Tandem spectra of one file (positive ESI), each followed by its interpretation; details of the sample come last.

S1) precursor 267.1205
**w [<4%]** 81.070 [C6H9+] / 87.044 [C4H7O2+] / 109.065 [C7H9O+] / 109.101 [C8H13+] / 125.060 [C7H9O2+] / 223.154 / 231.138 / 234.991
**m [4-15%]** 73.028 [C3H5O2+] / 89.060 [C4H9O2+] / 95.085 [C7H11+] / 99.044 [C5H7O2+] / 133.086 [C6H13O3+] / 153.054 [C8H9O3+] / 185.081 [C9H13O4+] / 209.117 [C12H17O3+] / 216.891 / 234.901 / 244.886 / 249.111 / 249.148
**vs [>50%]** 267.120 [C12H20NaO5+ precursor]
Result: Ion C12H20NaO5+, likely [M+Na]+ of C12H20O5; structure open. This scan alone may not settle the call. It comes off at 2.2 min.

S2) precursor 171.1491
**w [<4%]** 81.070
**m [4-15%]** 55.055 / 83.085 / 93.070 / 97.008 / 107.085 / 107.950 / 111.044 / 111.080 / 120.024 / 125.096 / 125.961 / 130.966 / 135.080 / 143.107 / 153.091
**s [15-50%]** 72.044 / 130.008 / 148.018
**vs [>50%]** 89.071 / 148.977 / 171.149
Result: Tentatively 3-Cyclohexyl-1,1-dimethylurea, CN(C)C(=O)NC1CCCCC1 or a related isomer (C9H18N2O, [M+H]+). It comes off at 2.2 min.

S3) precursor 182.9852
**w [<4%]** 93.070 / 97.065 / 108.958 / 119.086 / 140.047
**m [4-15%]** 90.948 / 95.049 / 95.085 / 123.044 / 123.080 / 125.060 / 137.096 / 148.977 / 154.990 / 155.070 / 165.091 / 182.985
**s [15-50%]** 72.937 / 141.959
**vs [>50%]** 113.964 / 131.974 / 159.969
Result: Likely iron adduct ion: FeC5H7N2O2+. This scan alone may not settle the call. It comes off at 2.2 min.

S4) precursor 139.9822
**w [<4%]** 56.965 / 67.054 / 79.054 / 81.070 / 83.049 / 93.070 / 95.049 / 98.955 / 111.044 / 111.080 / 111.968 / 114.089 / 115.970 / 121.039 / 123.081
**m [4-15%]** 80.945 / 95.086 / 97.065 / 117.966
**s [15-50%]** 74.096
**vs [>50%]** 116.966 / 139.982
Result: No confident formula. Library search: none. It comes off at 2.2 min.

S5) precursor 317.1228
**m [4-15%]** 62.060 / 81.034 [C5H5O+] / 87.044 [C4H7O2+] / 115.039 [C5H7O3+] / 149.060 [C9H9O2+] / 150.063 / 159.113 / 167.070 [C9H11O3+] / 170.057 / 182.057 / 185.081 [C9H13O4+] / 227.091 [C11H15O5+] / 235.096 [C13H15O4+] / 251.091 [C13H15O5+]
**s [15-50%]** 123.117 [C9H15+] / 194.057 [C10H10O4+•] / 197.081 [C10H13O4+] / 209.081 [C11H13O4+] / 263.091 [C14H15O5+] / 281.102 [C14H17O6+] / 317.121 [C14H21O8+ precursor]
**vs [>50%]** 102.091
Result: Ion C14H21O8+, likely [M+H]+ of C14H20O8; structure open. It comes off at 2.2 min.

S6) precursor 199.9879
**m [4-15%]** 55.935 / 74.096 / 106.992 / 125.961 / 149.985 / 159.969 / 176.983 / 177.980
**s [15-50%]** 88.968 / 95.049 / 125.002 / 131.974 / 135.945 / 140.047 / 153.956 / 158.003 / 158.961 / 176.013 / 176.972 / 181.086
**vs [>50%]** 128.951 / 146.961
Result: Likely iron adduct ion: FeC5H8N2O3+. It comes off at 2.2 min.

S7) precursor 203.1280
**m [4-15%]** 67.054 [C5H7+] / 95.085 [C7H11+] / 107.085 [C8H11+] / 129.091 [C7H13O2+] / 160.045 / 162.007 / 183.078
**s [15-50%]** 55.055 [C4H7+] / 57.034 [C3H5O+] / 60.045 / 69.070 [C5H9+] / 81.070 [C6H9+] / 93.070 [C7H9+] / 111.080 [C7H11O+] / 123.080 [C8H11O+] / 141.091 [C8H13O2+] / 151.076 [C9H11O2+] / 169.086 [C9H13O3+]
**vs [>50%]** 83.086 [C6H11+] / 139.982 / 187.097 [C9H15O4+] / 203.128 [C10H19O4+ precursor]
Result: Ion C10H19O4+, likely [M+H]+ of C10H18O4; structure open. It comes off at 2.2 min.
Possible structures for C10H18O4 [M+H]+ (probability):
  8% Sebacic acid, O=C(O)CCCCCCCCC(=O)O
  4% COC(=O)CCCCCCCC(=O)O
  88% other

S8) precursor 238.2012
**m [4-15%]** 57.070 [C4H9+] / 69.070 [C5H9+] / 107.085 [C8H11+] / 121.101 [C9H13+] / 123.080 [C8H11O+] / 193.124 / 193.142
**s [15-50%]** 59.049 [C3H7O+] / 81.070 [C6H9+] / 83.085 [C6H11+] / 95.049 [C6H7O+] / 95.086 [C7H11+] / 99.044 [C5H7O2+] / 105.034 / 111.080 [C7H11O+] / 117.091 [C6H13O2+] / 133.086 / 163.075 / 179.106 / 216.011 / 221.116
**vs [>50%]** 89.060 [C4H9O2+]
Result: Tentative composition C11H28NO4+. It comes off at 2.3 min.

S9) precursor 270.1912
**m [4-15%]** 67.054 [C5H7+] / 69.070 [C5H9+] / 71.086 [C5H11+] / 83.085 [C6H11+] / 93.070 [C7H9+] / 97.101 [C7H13+] / 99.044 [C5H7O2+] / 121.101 [C9H13+] / 135.117 [C10H15+] / 177.112 [C8H17O4+] / 184.057
**s [15-50%]** 57.070 [C4H9+] / 81.070 [C6H9+] / 95.086 [C7H11+] / 109.101 [C8H13+] / 133.086 [C6H13O3+] / 147.102 [C7H15O3+ from *CCOCCOCCOC] / 251.201
**vs [>50%]** 59.049 [C3H7O+] / 89.060 [C4H9O2+] / 103.075 [C5H11O2+ from *CCOCCOC] / 253.165 [C11H25O6+]
Result: Likely 2,5,8,11,14-Pentaoxahexadecan-16-ol, COCCOCCOCCOCCOCCO (C11H24O6, [M+NH4]+). Likely class: Organooxygen compounds. It comes off at 2.3 min.
Possible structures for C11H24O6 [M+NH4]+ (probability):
  86% 2,5,8,11,14-Pentaoxahexadecan-16-ol, COCCOCCOCCOCCOCCO
  14% other

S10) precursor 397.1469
**w [<4%]** 153.055 [C8H9O3+] / 185.042 [C6H10NaO5+] / 185.081 [C9H13O4+] / 236.097 / 345.133 / 366.128
**m [4-15%]** 167.070 [C9H11O3+] / 234.086 [C11H15NaO4+•] / 235.094 [C11H16NaO4+]
**vs [>50%]** 397.145 [C17H26NaO9+ precursor]
Result: Tentatively Dihydrosyringin, COc1cc(CCCO)cc(OC)c1OC1OC(CO)C(O)C(O)C1O or a related isomer (C17H26O9, [M+Na]+). It comes off at 2.3 min.
Possible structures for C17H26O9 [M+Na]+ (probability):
  41% Dihydrosyringin, COc1cc(CCCO)cc(OC)c1OC1OC(CO)C(O)C(O)C1O
  59% other

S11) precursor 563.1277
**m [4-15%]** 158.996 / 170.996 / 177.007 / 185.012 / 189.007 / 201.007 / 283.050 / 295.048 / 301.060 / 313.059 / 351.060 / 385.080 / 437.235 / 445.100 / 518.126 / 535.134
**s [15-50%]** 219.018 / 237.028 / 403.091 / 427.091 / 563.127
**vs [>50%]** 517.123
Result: Neutral losses: CO to 535.134, CH2O2 to 517.123. No confident formula. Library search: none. It comes off at 2.3 min.

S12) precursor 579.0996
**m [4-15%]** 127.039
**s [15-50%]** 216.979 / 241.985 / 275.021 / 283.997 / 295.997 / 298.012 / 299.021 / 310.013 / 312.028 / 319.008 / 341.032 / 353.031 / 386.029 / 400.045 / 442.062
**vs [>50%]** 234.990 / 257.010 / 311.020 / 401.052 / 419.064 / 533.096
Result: Fragments with one fitting formula: 127.039 C6H7O3+. No confident formula. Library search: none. It comes off at 2.3 min.

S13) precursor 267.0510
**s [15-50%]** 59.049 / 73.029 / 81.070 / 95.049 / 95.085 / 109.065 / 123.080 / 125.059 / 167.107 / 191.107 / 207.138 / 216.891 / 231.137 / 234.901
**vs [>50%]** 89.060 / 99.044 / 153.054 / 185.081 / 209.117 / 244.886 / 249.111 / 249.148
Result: Fragments with one fitting formula: 153.054 C8H9O3+, 125.059 C7H9O2+, 123.080 C8H11O+, 109.065 C7H9O+, 99.044 C5H7O2+, 95.085 C7H11+, 95.049 C6H7O+, 81.070 C6H9+, 73.029 C3H5O2+, 59.049 C3H7O+. No confident formula. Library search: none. It comes off at 2.3 min.

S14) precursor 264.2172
**s [15-50%]** 70.065 / 71.049 [C4H7O+] / 81.070 [C6H9+] / 87.044 [C4H7O2+] / 93.070 [C7H9+] / 95.049 [C6H7O+] / 95.085 [C7H11+] / 99.044 [C5H7O2+] / 101.060 [C5H9O2+] / 105.070 [C8H9+] / 119.086 [C9H11+] / 123.080 [C8H11O+] / 135.081 [C9H11O+] / 173.059 / 205.086 / 205.122 / 207.100 / 247.133
**vs [>50%]** 116.071 / 120.081 / 183.138 [C11H19O2+] / 201.148 [C11H21O3+]
Result: Tentative composition C13H30NO4+. It comes off at 2.4 min.

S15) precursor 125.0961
**m [4-15%]** 55.018 [C3H3O+] / 65.039 [C5H5+] / 67.054 [C5H7+] / 69.034 [C4H5O+] / 69.070 [C5H9+] / 80.049 / 81.034 [C5H5O+] / 84.045 / 97.028 / 98.060 / 108.044 / 120.981
**s [15-50%]** 55.055 [C4H7+] / 79.054 [C6H7+] / 81.070 [C6H9+] / 97.065 [C6H9O+] / 102.970 / 107.086 [C8H11+] / 111.044
**vs [>50%]** 83.049 [C5H7O+] / 84.960 / 125.096 [C8H13O+ precursor]
Result: Ion C8H13O+, likely [M+H]+ of C8H12O; structure open. It comes off at 2.4 min.
Possible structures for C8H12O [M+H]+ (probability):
  5% 3,5-Dimethyl-2-cyclohexen-1-one, CC1=CC(=O)CC(C)C1
  5% 3,4-dimethylcyclohex-2-en-1-one, CC1=CC(=O)CCC1C
  5% 2,5-dimethylcyclohex-2-en-1-one, CC1=CCC(C)CC1=O
  85% other

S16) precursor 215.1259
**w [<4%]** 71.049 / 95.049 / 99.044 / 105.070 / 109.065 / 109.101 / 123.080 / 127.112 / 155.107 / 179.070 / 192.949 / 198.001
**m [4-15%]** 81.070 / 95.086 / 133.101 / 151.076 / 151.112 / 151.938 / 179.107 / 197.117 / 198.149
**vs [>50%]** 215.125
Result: Fragments with one fitting formula: 155.107 C9H15O2+, 127.112 C8H15O+, 123.080 C8H11O+, 109.101 C8H13+, 109.065 C7H9O+, 95.086 C7H11+, 95.049 C6H7O+, 81.070 C6H9+, 71.049 C4H7O+. No confident formula. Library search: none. It comes off at 2.4 min.

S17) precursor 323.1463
**w [<4%]** 85.028 [C4H5O2+] / 87.044 [C4H7O2+] / 89.060 [C4H9O2+] / 97.028 [C5H5O2+] / 133.086 [C6H13O3+] / 195.101 [C11H15O3+] / 223.094 [C10H16NaO4+] / 234.990 / 241.016 / 259.027 / 265.104 [C12H18NaO5+] / 276.983 / 281.136 [C13H22NaO5+] / 281.987 / 294.994 / 301.001 / 305.102 / 318.009
**m [4-15%]** 103.039 [C4H7O3+] / 299.999 / 305.135 [C15H22NaO5+]
**vs [>50%]** 323.146 [C15H24NaO6+ precursor]
Result: Ion C15H24NaO6+, likely [M+Na]+ of C15H24O6; structure open. This scan alone may not settle the call. It comes off at 2.4 min.

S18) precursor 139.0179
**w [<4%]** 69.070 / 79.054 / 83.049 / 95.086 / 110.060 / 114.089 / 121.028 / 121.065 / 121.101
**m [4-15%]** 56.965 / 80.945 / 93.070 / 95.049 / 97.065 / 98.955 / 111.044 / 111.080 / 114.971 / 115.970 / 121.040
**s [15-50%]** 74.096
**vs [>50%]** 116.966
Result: No confident formula. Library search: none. It comes off at 2.4 min.

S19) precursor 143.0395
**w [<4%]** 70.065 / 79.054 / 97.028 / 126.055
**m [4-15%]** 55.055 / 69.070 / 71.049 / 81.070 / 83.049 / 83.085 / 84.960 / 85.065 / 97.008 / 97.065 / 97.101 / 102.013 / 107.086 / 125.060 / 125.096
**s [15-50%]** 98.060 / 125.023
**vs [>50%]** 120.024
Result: Fragments with one fitting formula: 98.060 C5H8NO+, 97.065 C6H9O+, 83.049 C5H7O+, 71.049 C4H7O+. No confident formula. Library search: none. It comes off at 2.4 min.

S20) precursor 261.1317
**w [<4%]** 95.049 [C6H7O+] / 99.044 [C5H7O2+] / 105.070 [C8H9+] / 113.060 [C6H9O2+] / 127.075 [C7H11O2+] / 149.096 / 169.086 [C9H13O3+] / 179.107 / 187.097 [C9H15O4+] / 207.138 / 209.118 / 238.930
**m [4-15%]** 57.034 [C3H5O+] / 81.070 [C6H9+] / 95.085 [C7H11+] / 114.091 / 117.055 [C5H9O3+] / 141.091 [C8H13O2+] / 151.075 [C9H11O2+] / 243.122
**s [15-50%]** 123.080 [C8H11O+]
**vs [>50%]** 261.131 [C10H22NaO6+ precursor]
Result: Tentative composition C10H22NaO6+. Another ion of the same compound would help confirm this. It comes off at 2.4 min.

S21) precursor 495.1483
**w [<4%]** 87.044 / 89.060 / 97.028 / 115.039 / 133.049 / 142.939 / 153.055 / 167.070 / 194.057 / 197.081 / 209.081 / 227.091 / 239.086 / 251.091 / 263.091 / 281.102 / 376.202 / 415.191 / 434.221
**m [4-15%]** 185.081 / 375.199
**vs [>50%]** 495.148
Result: Fragments with one fitting formula: 153.055 C8H9O3+, 133.049 C5H9O4+, 115.039 C5H7O3+. No confident formula. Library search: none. It comes off at 2.4 min.

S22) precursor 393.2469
**w [<4%]** 57.070 [C4H9+] / 71.086 [C5H11+] / 150.027 [C4H5N3NaO2+] / 151.028 / 167.034 [C8H7O4+] / 195.101 [C11H15O3+] / 349.184 [C15H26N4NaO4+] / 375.180
**m [4-15%]** 149.023 [C8H5O3+]
**vs [>50%]** 393.248 [C18H34N4NaO4+ precursor]
Result: Tentatively N'-[6-[(6-amino-6-oxohexanoyl)amino]hexyl]hexanediamide, NC(=O)CCCCC(=O)NCCCCCCNC(=O)CCCCC(N)=O (C18H34N4O4, [M+Na]+). Another ion of the same compound would help confirm this. It comes off at 2.4 min.

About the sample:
Source given for the study: built environment
Mass spectrometer: Q Exactive
Study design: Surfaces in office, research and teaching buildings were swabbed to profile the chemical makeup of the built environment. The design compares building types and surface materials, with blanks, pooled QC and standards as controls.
Setting: research building
Extract: 50% ethanol
Surface location: floor_lab
Material: linoleum surface swab
Method: C18 positive ESI Q Exactive Plus
Data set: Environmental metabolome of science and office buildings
